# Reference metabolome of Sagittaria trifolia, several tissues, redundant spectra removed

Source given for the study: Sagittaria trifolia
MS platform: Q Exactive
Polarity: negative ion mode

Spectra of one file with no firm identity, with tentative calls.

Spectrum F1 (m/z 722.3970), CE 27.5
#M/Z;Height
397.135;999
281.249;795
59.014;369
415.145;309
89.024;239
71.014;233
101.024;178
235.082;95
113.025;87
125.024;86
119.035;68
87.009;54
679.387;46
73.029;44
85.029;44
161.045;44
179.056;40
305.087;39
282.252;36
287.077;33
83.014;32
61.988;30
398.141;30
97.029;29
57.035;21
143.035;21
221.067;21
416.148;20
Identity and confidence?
Small ions: 125.024 C6H5O3-, 113.025 C5H5O3-, 101.024 C4H5O3-, 89.024 C3H5O3-, 87.009 C3H3O3-, 71.014 C3H3O2-, 59.014 C2H3O2-. Often a marker: 89.024 (lactate); isomers are possible.

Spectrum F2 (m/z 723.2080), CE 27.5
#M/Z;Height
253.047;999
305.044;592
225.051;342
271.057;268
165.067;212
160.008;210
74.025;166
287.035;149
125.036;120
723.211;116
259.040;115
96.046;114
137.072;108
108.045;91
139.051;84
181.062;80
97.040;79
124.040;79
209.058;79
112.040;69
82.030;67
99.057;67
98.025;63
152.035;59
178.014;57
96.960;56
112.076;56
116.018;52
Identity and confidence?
Small ions: 139.051 C6H7N2O2-, 137.072 C7H9N2O-, 125.036 C5H5N2O2-, 124.040 C6H6NO2-, 112.040 C5H6NO2-, 108.045 C6H6NO-, 99.057 C4H7N2O-, 98.025 C4H4NO2-, 97.040 C4H5N2O-, 96.046 C5H6NO-, 82.030 C4H4NO-, 74.025 C2H4NO2-. Often a marker: 74.025 (glycinate); isomers are possible.

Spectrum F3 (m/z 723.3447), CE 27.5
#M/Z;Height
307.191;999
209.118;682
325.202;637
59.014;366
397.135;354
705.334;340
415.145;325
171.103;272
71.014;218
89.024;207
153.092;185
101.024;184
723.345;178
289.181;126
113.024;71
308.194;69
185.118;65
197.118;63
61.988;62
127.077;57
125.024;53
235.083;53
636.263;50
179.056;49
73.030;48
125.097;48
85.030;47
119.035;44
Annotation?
Ion formula probably C33H55O17-.
Annotated peaks: m/z 59.014 C2H3O2- | m/z 71.014 C3H3O2- | m/z 73.030 C3H5O2- | m/z 85.030 C4H5O2- | m/z 89.024 C3H5O3- | m/z 101.024 C4H5O3- | m/z 113.024 C5H5O3- | m/z 119.035 C4H7O4- | m/z 125.024 C6H5O3- | m/z 125.097 C8H13O- | m/z 127.077 C7H11O2- | m/z 153.092 C9H13O2- | m/z 171.103 C9H15O3- | m/z 179.056 C6H11O6- | m/z 185.118 C10H17O3- | m/z 197.118 C11H17O3- | m/z 209.118 C12H17O3- | m/z 235.083 C9H15O7- | m/z 289.181 C18H25O3- | m/z 307.191 C18H27O4- | m/z 325.202 C18H29O5- | m/z 397.135 C15H25O12- | m/z 415.145 C15H27O13- | m/z 705.334 C33H53O16- | m/z 723.345 C33H55O17- precursor

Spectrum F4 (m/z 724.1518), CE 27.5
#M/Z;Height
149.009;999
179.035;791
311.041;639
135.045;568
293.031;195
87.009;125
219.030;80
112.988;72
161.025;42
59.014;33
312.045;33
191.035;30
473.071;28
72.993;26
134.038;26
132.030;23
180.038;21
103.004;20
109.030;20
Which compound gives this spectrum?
Tentative formulas, best first: C34H30NO17-, score 0.73. The first would be C34H31NO17 as [M-H]-. Assuming C34H30NO17-: peaks explained: 311.041 C13H11O9-, 293.031 C13H9O8-, 219.030 C11H7O5-, 179.035 C9H7O4-, 161.025 C9H5O3-, 149.009 C4H5O6-, 135.045 C8H7O2-, 112.988 C4HO4-, 87.009 C3H3O3-.

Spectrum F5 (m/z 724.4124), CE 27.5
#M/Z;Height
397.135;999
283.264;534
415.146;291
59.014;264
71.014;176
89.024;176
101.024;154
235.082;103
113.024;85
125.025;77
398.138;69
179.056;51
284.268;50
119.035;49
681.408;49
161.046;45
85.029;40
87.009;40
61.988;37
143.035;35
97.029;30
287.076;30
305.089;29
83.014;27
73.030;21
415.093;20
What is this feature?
Small ions: 125.025 C6H5O3-, 113.024 C5H5O3-, 101.024 C4H5O3-, 89.024 C3H5O3-, 71.014 C3H3O2-, 59.014 C2H3O2-. Often a marker: 89.024 (lactate); isomers are possible.

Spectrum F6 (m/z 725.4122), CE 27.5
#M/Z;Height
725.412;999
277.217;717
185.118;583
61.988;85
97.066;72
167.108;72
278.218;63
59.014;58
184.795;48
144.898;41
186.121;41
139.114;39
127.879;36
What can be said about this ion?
Small ions: 167.108 C10H15O2-, 97.066 C6H9O-, 59.014 C2H3O2-.

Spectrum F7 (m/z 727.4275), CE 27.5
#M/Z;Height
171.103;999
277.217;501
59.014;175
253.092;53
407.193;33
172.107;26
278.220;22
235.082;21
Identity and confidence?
Small ions: 171.103 C9H15O3-, 59.014 C2H3O2-.

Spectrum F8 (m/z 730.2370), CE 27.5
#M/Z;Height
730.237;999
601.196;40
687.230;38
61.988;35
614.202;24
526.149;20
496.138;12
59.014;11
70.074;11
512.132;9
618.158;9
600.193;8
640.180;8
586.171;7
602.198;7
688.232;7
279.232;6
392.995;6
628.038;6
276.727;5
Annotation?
Precursor loses C5H7NO3 to 601.196. Small ions: 59.014 C2H3O2-. Tentative formulas, best first: C35H40NO16-, score 0.17.

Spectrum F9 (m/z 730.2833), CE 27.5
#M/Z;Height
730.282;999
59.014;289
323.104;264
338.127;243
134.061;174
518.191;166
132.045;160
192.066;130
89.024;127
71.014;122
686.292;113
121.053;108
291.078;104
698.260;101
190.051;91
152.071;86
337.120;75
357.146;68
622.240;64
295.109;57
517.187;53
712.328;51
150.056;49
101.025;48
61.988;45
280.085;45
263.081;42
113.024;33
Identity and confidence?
Small ions: 152.071 C8H10NO2-, 132.045 C8H6NO-, 101.025 C4H5O3-, 89.024 C3H5O3-, 71.014 C3H3O2-, 59.014 C2H3O2-. Often a marker: 89.024 (lactate); isomers are possible. Tentative formulas, best first: C35H44N3O14-, score 0.18.

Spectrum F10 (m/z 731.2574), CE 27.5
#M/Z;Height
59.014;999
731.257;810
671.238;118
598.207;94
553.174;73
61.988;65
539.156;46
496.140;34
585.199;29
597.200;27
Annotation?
Precursor loses C2H4O2 to 671.238. Small ions: 59.014 C2H3O2-.

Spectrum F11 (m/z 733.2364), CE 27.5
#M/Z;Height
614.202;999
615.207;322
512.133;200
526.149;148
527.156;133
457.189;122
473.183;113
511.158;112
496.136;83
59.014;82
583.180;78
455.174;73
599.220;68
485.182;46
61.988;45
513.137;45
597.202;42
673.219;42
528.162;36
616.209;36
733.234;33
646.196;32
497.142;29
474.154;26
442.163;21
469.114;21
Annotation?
Small ions: 59.014 C2H3O2-. Tentative formulas, best first: C36H37N4O13-, score 0.11.

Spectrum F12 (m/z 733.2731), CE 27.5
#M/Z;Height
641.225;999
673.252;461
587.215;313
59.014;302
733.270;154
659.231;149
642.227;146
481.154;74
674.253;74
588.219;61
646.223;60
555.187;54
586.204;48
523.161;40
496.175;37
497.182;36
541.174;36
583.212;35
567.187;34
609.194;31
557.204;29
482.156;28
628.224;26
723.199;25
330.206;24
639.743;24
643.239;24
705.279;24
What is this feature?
Precursor loses C2H4O2 to 673.252, C6H10O4 to 587.215. Small ions: 59.014 C2H3O2-.

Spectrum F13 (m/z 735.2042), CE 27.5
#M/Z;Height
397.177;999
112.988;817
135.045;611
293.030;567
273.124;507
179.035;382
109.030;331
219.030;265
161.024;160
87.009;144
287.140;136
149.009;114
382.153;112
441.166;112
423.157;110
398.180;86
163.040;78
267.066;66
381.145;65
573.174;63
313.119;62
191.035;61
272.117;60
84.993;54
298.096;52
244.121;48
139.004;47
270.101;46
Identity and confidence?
Small ions: 109.030 C6H5O2-, 87.009 C3H3O3-. Tentative formulas, best first: C36H35N2O15-, score 0.34.

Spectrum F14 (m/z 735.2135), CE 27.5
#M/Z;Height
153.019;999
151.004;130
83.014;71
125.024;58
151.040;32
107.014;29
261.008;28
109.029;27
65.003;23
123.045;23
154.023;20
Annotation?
Small ions: 125.024 C6H5O3-, 83.014 C4H3O2-.

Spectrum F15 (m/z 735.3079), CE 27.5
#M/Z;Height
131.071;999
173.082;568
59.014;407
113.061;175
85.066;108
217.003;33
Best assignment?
Small ions: 131.071 C6H11O3-, 113.061 C6H9O2-, 85.066 C5H9O-, 59.014 C2H3O2-.
